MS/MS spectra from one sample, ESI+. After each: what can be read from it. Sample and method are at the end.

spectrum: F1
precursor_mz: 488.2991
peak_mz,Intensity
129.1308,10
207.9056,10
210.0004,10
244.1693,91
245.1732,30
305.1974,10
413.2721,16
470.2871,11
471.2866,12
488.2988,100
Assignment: Precursor loses H2O to 470.2871. [M+Na]+ of C26H43NO6; probably glycocholic acid, CC(CCC(=O)NCC(=O)O)C1CCC2C3C(O)CC4CC(O)CCC4(C)C3CC(O)C12C or a near isomer. Class: Steroids and steroid derivatives. A better scan would help confirm this. Eluted at 5.0 min.
Possible structures for C26H43NO6 [M+Na]+ (probability): glycocholic acid, CC(CCC(=O)NCC(=O)O)C1CCC2C3C(O)CC4CC(O)CCC4(C)C3CC(O)C12C: 36%; CC(CCC(=O)NCC(=O)O)C1CCC2C3(O)CCC4CC(O)CCC4(C)C3CC(O)C12C: 8%; CC(CCC(=O)NCC(=O)O)C1CCC2C3CC(O)C4CC(O)CCC4(C)C3CC(O)C12C: 3%; none of these: 53%

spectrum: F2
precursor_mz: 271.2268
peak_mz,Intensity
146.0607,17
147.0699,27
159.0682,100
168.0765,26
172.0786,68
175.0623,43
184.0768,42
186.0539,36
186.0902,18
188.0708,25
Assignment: Formula: undetermined. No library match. Eluted at 7.0 min.

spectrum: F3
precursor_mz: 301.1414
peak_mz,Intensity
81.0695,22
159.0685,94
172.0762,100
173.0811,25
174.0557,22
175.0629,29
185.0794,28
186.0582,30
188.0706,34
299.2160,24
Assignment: By mass alone: 81.0695 C6H9+. Formula: undetermined. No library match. Eluted at 7.2 min.

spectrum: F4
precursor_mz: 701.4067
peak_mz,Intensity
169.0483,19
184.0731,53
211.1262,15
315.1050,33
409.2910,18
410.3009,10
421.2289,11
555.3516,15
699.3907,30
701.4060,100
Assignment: Precursor loses C6H10O4 to 555.3516. Formula: undetermined. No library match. Eluted at 7.4 min.

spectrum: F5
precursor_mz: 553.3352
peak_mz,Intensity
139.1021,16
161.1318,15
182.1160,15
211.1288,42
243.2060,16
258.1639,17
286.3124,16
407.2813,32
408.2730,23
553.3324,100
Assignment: Ion C28H50NaO9+, likely [M+Na]+ of C28H50O9; structure open. A better scan would help confirm this. Eluted at 7.8 min.
Possible structures for C28H50O9 [M+Na]+ (probability): CCCCCCC=CCC(CC(=O)OC(CCCCCCC)CC(=O)O)OC1OC(C)C(O)C(O)C1O: 9%; CCCCCCCC=CC(CC(=O)O)OC(=O)CC(CCCCCCC)OC1OC(C)C(O)C(O)C1O (in silico): 9%; none of these: 82%

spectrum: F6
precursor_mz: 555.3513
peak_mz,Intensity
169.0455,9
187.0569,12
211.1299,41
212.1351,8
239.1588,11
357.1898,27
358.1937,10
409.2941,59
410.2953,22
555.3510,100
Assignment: Precursor loses C6H10O4 to 409.2941. Main product ions: 211.1299 C10H20NaO3+, 187.0569 C6H12NaO5+, 169.0455 C6H10NaO4+. [M+Na]+ of C28H52O9; a weak lead is CCCCCCCCCC(CC(=O)O)OC(=O)CC(CCCCCCC)OC1OC(C)C(O)C(O)C1O or something close to it. Class: Fatty Acyls. Eluted at 8.2 min.
Possible structures for C28H52O9 [M+Na]+ (probability): CCCCCCCCCC(CC(=O)O)OC(=O)CC(CCCCCCC)OC1OC(C)C(O)C(O)C1O: 40%; CCCCCCCCCC(CC(=O)OC(CCCCCCC)CC(=O)O)OC1OC(C)C(O)C(O)C1O: 15%; none of these: 45%

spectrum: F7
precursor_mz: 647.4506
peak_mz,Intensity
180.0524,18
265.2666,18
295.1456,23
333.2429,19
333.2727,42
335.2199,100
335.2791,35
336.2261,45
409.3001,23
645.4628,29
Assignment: Best ion formula, uncertain: C36H64NaO8+. A better scan would help confirm this. Eluted at 8.8 min.

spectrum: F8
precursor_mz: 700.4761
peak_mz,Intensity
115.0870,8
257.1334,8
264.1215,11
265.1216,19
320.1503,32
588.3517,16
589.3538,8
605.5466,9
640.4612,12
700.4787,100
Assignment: By mass alone: 115.0870 C5H11N2O+. Formula: undetermined. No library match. Eluted at 10.5 min.

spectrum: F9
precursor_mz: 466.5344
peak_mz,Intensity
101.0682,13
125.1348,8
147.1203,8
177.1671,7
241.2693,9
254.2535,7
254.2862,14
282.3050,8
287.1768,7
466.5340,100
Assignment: Best ion formula, uncertain: C32H68N+. Eluted at 11.9 min.

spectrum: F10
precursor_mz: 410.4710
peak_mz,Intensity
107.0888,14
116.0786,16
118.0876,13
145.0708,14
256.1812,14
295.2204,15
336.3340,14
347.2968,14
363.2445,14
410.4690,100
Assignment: Best ion formula, uncertain: C28H60N+. A better scan would help confirm this. Some main peaks are unassigned, so the spectrum may be mixed. Eluted at 12.4 min.

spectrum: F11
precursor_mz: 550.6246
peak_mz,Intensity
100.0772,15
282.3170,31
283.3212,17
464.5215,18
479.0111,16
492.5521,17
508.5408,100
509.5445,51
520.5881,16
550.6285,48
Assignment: Best ion formula, uncertain: C38H80N+. A better scan would help confirm this. Some main peaks are unassigned, so the spectrum may be mixed. Eluted at 12.6 min.

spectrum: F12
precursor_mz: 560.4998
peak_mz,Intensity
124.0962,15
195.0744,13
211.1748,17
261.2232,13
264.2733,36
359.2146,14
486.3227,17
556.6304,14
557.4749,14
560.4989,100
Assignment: Ion formula C34H67NNaO3+; adduct and structure open. Another ion of the same compound would help confirm this. Eluted at 13.0 min.

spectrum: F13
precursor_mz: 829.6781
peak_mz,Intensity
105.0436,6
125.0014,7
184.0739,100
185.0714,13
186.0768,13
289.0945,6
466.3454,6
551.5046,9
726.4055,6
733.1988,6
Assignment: Fragment formulas: 184.0739 C5H15NO4P+, 105.0436 C6H5N2+. Ion C47H94N2O7P+, likely [M+H]+ of C47H93N2O7P; structure open. Eluted at 13.3 min.

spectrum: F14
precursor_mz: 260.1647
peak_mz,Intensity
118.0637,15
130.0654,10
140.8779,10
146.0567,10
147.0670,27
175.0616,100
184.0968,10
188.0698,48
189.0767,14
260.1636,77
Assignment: Fragment formulas: 188.0698 C11H10NO2+, 130.0654 C9H8N+, 118.0637 C8H8N+. [M+H]+ of C16H21NO2; a weak lead is 2-heptyl-3-hydroxy-4(1H)-Quinolone, CCCCCCCc1nc2ccccc2c(O)c1O or something close to it. Class: Quinolines and derivatives. Eluted at 13.3 min.
Possible structures for C16H21NO2 [M+H]+ (probability): 2-heptyl-3-hydroxy-4(1H)-Quinolone, CCCCCCCc1nc2ccccc2c(O)c1O: 43%; none of these: 57%

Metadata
Organism or sample type: Pseudomonas aeruginosa
Mass spectrometer: maXis
Treatment: no bicarbonate (control)
Strain: PACF08
Title: Bicarbonate and Pseudomonas 3D
Accession: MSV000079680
